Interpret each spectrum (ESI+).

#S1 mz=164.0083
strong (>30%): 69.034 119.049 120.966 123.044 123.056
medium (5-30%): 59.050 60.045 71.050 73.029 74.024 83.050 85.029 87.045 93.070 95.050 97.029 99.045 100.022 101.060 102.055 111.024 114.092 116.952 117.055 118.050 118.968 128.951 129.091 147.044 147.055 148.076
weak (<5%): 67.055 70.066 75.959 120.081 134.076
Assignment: Tentative composition C2H8NNaO4P+. Much of the strong signal is not assigned to this ion. Elutes at 19 s.

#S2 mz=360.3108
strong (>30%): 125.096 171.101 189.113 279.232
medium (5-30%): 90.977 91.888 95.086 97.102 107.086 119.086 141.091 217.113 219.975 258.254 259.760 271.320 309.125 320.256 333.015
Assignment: Tentative composition C20H42NO4+. (p = 0.84). Elutes at 308 s.
Peak formulas, by exact mass: 95.086 C7H11+; 97.102 C7H13+; 107.086 C8H11+; 119.086 C9H11+; 125.096 C8H13O+; 141.091 C8H13O2+; 171.101 C9H15O3+ (loss of C11H27NO); 189.113 C9H17O4+ (loss of C11H25N)
Possible structures for C20H38O4 [M+NH4]+ (probability): 9-(9-methyldecoxy)-9-oxononanoic acid, CC(C)CCCCCCCCOC(=O)CCCCCCCC(=O)O (0.19); 9-oxo-9-undecoxynonanoic acid, CCCCCCCCCCCOC(=O)CCCCCCCC(=O)O (0.17); 9-oxo-9-undecan-2-yloxynonanoic acid, CCCCCCCCCC(C)OC(=O)CCCCCCCC(=O)O (0.11); 8-dodecanoyloxyoctanoic acid, CCCCCCCCCCCC(=O)OCCCCCCCC(=O)O (0.05); 3-hydroxy octanoic acid-C12:0, CCCCCCCCCCCC(=O)OC(CCCCC)CC(=O)O (0.04); not listed (0.44)

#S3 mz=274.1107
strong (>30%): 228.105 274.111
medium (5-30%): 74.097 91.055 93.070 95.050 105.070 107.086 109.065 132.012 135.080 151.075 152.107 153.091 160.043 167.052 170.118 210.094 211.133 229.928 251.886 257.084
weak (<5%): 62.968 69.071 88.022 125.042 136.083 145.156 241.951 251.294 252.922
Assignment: Composition C12H20NO4S+; not identified further. (p = 0.99). Elutes at 126 s.
Peak formulas, by exact mass: 69.071 C5H9+; 74.097 C4H12N+; 88.022 C3H6NS+ (loss of C9H14O4); 91.055 C7H7+ (loss of C5H13NO4S); 93.070 C7H9+ (loss of C5H11NO4S); 95.050 C6H7O+ (loss of C6H13NO3S); 105.070 C8H9+ (loss of C4H11NO4S); 107.086 C8H11+ (loss of C4H9NO4S); 109.065 C7H9O+ (loss of C5H11NO3S); 125.042 C7H9S+ (loss of C5H11NO4); 132.012 C4H6NO2S+ (loss of C8H14O2); 135.080 C9H11O+ (loss of C3H9NO3S); 151.075 C9H11O2+ (loss of C3H9NO2S); 152.107 C9H14NO+ (loss of C3H6O3S); 153.091 C9H13O2+ (loss of C3H7NO2S); 160.043 C6H10NO2S+ (loss of C6H10O2); 167.052 C9H11OS+ (loss of C3H9NO3); 170.118 C9H16NO2+ (loss of C3H4O2S); 211.133 C12H19O3+ (loss of HNOS); 257.084 C12H17O4S+ (loss of NH3); 274.111 C12H20NO4S+ (precursor)

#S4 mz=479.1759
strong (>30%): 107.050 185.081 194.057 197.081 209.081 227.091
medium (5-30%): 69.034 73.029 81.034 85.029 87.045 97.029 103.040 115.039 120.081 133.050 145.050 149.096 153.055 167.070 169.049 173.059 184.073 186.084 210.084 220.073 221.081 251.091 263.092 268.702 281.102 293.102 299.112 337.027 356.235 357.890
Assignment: Likely Kelampayoside A, COc1cc(OC2OC(COC3OCC(O)(CO)C3O)C(O)C(O)C2O)cc(OC)c1OC or a close isomer (C20H30O13, [M+H]+). (p = 0.85). Elutes at 134 s.
Peak formulas, by exact mass: 69.034 C4H5O+; 73.029 C3H5O2+; 81.034 C5H5O+; 85.029 C4H5O2+; 87.045 C4H7O2+; 97.029 C5H5O2+; 103.040 C4H7O3+; 107.050 C7H7O+; 115.039 C5H7O3+; 133.050 C5H9O4+; 145.050 C6H9O4+; 149.096 C10H13O+; 153.055 C8H9O3+; 167.070 C9H11O3+; 185.081 C9H13O4+; 194.057 C10H10O4+•; 197.081 C10H13O4+; 209.081 C11H13O4+; 221.081 C12H13O4+; 227.091 C11H15O5+; 263.092 C14H15O5+

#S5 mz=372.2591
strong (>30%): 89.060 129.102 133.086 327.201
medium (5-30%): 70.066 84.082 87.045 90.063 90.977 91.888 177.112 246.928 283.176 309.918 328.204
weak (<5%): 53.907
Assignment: Likely formula C16H34O8 ([M+NH4]+, ion C16H38NO8+). (p = 0.85). Elutes at 134 s.
Peak formulas, by exact mass: 87.045 C4H7O2+; 89.060 C4H9O2+; 133.086 C6H13O3+; 177.112 C8H17O4+ (loss of C8H21NO4); 283.176 C12H27O7+ (loss of C4H11NO)
Possible structures for C16H34O8 [M+NH4]+ (probability): CCOCCOCCOCCOCCOCCOCCOCCO (0.30); CCC(O)COCCOCCOCCOCCOCCOCCO (0.05); not listed (0.65)

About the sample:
Species: Homo sapiens
Acquired on: Q Exactive
Study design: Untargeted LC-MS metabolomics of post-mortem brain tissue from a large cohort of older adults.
Material: brain tissue
Title: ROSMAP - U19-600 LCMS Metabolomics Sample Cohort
